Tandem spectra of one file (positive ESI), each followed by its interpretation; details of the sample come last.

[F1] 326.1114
strong (>30%): 229.0580 [C10H10N2NaO3+ (C5H7NO lost)] 326.1107 [C15H17N3NaO4+ (precursor)]
medium (5-30%): 211.0475 [C10H8N2NaO2+] 237.1029 [C15H13N2O+ (H4NNaO3 lost)] 284.0582
weak (<5%): 161.0708 [C9H9N2O+] 189.0654 [C10H9N2O2+] 230.0610
Tentative composition C15H17N3NaO4+. RT 6.2 min.

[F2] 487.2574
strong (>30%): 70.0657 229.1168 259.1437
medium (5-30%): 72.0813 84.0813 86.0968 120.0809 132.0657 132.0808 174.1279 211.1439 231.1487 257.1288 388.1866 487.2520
By mass alone: 174.1279 C12H16N+, 132.0808 C9H10N+, 132.0657 C5H10NO3+, 120.0809 C8H10N+, 86.0968 C5H12N+, 84.0813 C5H10N+, 72.0813 C4H10N+, 70.0657 C4H8N+. Often a marker: 70.0657 (proline immonium); isomers are possible. No confident formula. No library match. RT 6.1 min.

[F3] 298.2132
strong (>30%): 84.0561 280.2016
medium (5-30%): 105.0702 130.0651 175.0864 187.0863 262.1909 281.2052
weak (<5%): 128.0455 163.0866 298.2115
Neutral losses: H2O to 280.2016, 2 H2O to 262.1909. Ranked ion formulas (unconfirmed): C15H28N3O3+, score 0.86. The first would be C15H27N3O3 as [M+H]+. If C15H28N3O3+: peaks explained: 280.2016 C15H26N3O2+, 262.1909 C15H24N3O+, 163.0866 C9H11N2O+, 130.0651 C9H8N+, 128.0455 C4H6N3O2+, 105.0702 C8H9+, 84.0561 C3H6N3+. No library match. RT 6.2 min.

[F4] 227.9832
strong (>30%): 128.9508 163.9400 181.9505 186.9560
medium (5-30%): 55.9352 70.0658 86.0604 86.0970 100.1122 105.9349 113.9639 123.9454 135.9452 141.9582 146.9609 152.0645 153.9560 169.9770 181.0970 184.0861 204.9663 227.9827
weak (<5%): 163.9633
Likely inorganic or metal-containing ion. RT 6.2 min.

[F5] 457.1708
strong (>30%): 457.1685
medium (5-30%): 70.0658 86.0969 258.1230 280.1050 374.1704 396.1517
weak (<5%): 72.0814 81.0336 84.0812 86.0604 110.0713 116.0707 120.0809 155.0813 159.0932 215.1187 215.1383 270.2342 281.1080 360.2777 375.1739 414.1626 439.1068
By mass alone: 120.0809 C8H10N+, 116.0707 C5H10NO2+, 86.0969 C5H12N+, 86.0604 C4H8NO+, 84.0812 C5H10N+, 81.0336 C5H5O+, 72.0814 C4H10N+, 70.0658 C4H8N+. Often a marker: 86.0969 (leucine or isoleucine immonium), 70.0658 (proline immonium); isomers are possible. No confident formula. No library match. RT 6.1 min.

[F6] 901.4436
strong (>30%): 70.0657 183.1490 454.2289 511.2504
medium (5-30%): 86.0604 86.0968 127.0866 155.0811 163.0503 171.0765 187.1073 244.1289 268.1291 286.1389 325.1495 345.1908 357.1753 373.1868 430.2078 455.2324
By mass alone: 86.0968 C5H12N+, 86.0604 C4H8NO+, 70.0657 C4H8N+. Often a marker: 70.0657 (proline immonium); isomers are possible. No confident formula. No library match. RT 6.1 min.

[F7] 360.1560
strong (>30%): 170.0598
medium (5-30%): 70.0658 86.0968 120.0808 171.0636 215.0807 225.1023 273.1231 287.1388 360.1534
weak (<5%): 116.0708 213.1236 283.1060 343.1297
Ranked ion formulas (unconfirmed): C18H22N3O5+, score 0.84. The first would be C18H21N3O5 as [M+H]+. If C18H22N3O5+: assigned ions: 343.1297 C18H19N2O5+, 287.1388 C16H19N2O3+, 283.1060 C16H15N2O3+, 273.1231 C15H17N2O3+, 225.1023 C14H13N2O+, 215.0807 C12H11N2O2+, 213.1236 C10H17N2O3+, 170.0598 C11H8NO+, 120.0808 C8H10N+, 116.0708 C5H10NO2+, 86.0968 C5H12N+, 70.0658 C4H8N+. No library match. RT 6.2 min.

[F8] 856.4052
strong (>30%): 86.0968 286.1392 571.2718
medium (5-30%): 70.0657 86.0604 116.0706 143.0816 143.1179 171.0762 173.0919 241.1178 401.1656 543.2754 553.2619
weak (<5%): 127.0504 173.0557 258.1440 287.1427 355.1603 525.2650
By mass alone: 173.0919 C7H13N2O3+, 171.0762 C7H11N2O3+, 143.0816 C6H11N2O2+, 116.0706 C5H10NO2+, 86.0968 C5H12N+, 86.0604 C4H8NO+, 70.0657 C4H8N+. Often a marker: 86.0968 (leucine or isoleucine immonium), 70.0657 (proline immonium); isomers are possible. No confident formula. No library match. RT 6.1 min.

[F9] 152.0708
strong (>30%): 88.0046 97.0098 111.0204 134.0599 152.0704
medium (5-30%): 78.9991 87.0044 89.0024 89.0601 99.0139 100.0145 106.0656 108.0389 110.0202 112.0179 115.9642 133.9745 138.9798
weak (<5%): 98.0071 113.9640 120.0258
Tentative composition C8H10NO2+. Much of the strong signal is not assigned to this ion. RT 6.1 min.

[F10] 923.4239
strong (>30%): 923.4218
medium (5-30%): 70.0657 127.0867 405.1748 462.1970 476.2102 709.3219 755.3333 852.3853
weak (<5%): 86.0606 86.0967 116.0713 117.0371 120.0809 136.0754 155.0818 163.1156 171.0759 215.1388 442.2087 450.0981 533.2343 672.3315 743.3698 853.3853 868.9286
By mass alone: 171.0759 C7H11N2O3+, 127.0867 C6H11N2O+, 120.0809 C8H10N+, 116.0713 C5H10NO2+, 86.0967 C5H12N+, 86.0606 C4H8NO+, 70.0657 C4H8N+. Often a marker: 70.0657 (proline immonium); isomers are possible. No confident formula. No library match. RT 6.1 min.

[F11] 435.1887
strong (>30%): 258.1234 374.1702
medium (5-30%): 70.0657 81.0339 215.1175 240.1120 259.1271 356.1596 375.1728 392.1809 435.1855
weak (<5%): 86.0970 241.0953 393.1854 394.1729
By mass alone: 81.0339 C5H5O+, 70.0657 C4H8N+. Often a marker: 70.0657 (proline immonium); isomers are possible. No confident formula. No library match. RT 6.1 min.

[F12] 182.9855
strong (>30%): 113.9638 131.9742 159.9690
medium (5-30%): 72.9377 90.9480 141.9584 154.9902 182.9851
Likely inorganic or metal-containing ion. RT 6.2 min.

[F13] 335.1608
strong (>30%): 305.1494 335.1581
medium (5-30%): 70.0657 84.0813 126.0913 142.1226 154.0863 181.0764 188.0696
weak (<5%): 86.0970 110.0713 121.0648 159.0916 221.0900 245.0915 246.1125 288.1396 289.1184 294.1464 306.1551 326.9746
Neutral losses: CH2O to 305.1494. By mass alone: 159.0916 C10H11N2+, 121.0648 C8H9O+, 86.0970 C5H12N+, 84.0813 C5H10N+, 70.0657 C4H8N+. Often a marker: 84.0813 (lysine or pipecolate immonium), 70.0657 (proline immonium); isomers are possible. Ranked ion formulas (unconfirmed): C17H23N2O5+, score 0.27. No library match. RT 6.1 min.

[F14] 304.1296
strong (>30%): 161.0706 [C9H9N2O+] 189.0656 [C10H9N2O2+]
medium (5-30%): 83.0496 [C5H7O+] 126.0913 [C7H12NO+] 144.0653 [C6H10NO3+] 190.0690 221.0949
Tentative composition C15H18N3O4+. RT 6.2 min.

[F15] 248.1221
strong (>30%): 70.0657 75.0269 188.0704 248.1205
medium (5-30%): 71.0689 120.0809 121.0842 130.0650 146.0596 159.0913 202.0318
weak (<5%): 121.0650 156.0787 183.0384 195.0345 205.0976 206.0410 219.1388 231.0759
By mass alone: 159.0913 C10H11N2+, 130.0650 C9H8N+, 120.0809 C8H10N+, 70.0657 C4H8N+. Often a marker: 130.0650 (indole methylene), 120.0809 (phenylalanine immonium), 70.0657 (proline immonium); isomers are possible. No confident formula. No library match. RT 6.2 min.

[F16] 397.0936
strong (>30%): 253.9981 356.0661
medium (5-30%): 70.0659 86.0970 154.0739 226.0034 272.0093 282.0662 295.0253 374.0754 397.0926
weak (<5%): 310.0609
Probably not a sample metabolite as such: iron adduct ion, FeC17H25O7+. RT 6.1 min.

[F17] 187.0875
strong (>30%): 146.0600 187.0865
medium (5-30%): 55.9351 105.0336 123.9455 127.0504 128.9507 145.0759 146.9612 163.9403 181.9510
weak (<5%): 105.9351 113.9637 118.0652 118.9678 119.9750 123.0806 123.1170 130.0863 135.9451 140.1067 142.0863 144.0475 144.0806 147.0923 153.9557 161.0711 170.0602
Tentative composition C11H11N2O+. The call may need more than this one scan. RT 6.1 min.

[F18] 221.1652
strong (>30%): 113.0347 135.0916 [C8H11N2+ (C5H10O lost)] 203.1541 [C13H19N2+ (H2O lost)] 221.1644 [C13H21N2O+ (precursor)]
medium (5-30%): 69.0705 [C5H9+] 81.0453 [C4H5N2+] 95.0243 [C4H3N2O+] 95.0607 [C5H7N2+] 109.1012 [C8H13+] 111.0554 [C5H7N2O+] 121.0648 [C8H9O+] 123.0552 [C6H7N2O+ (C7H14 lost)] 133.0760 [C8H9N2+ (C5H12O lost)] 138.0913 [C8H12NO+ (C5H9N lost)] 144.0653 147.0914 [C9H11N2+ (C4H10O lost)] 149.1072 [C9H13N2+ (C4H8O lost)] 163.1230 [C10H15N2+ (C3H6O lost)] 180.1015 204.1579
Likely formula C13H20N2O ([M+H]+, ion C13H21N2O+). RT 6.2 min.

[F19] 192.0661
strong (>30%): 146.0598 [C9H8NO+ (CH2O2 lost)] 150.0547 [C8H8NO2+ (C2H2O lost)] 174.0547 [C10H8NO2+ (H2O lost)] 192.0652 [C10H10NO3+ (precursor)]
medium (5-30%): 91.0545 [C7H7+] 94.0654 [C6H8N+ (C4H2O3 lost)] 99.0080 [C4H3O3+ (C6H7N lost)] 104.0496 [C7H6N+ (C3H4O3 lost)] 128.0191 130.0862 139.9816 146.0287 147.0630 147.0804 150.0912 151.0355 164.0703 [C9H10NO2+ (CO lost)] 167.9764 173.0709 175.0749 185.0706 189.1589
weak (<5%): 59.0498 60.0814 123.9641 132.0442 [C8H6NO+ (C2H4O2 lost)] 136.0755 [C8H10NO+ (C2O2 lost)] 175.0388 [C10H7O3+ (NH3 lost)]
Tentative composition C10H10NO3+. The call may need more than this one scan. RT 6.1 min.

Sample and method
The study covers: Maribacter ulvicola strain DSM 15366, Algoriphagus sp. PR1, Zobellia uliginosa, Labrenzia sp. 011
Study design: Marine bacteria were cultured in marine broth and extracted by solid-phase extraction with stepwise methanol elution (20, 50, 100%). The data are for metabolite profiling of the extracts, with no defined comparison.
Medium: marine broth
Extract: SPE with methanol steps (20, 50, 100%)
Data set: SPE extracts of four marine bacteria cultured in marine broth
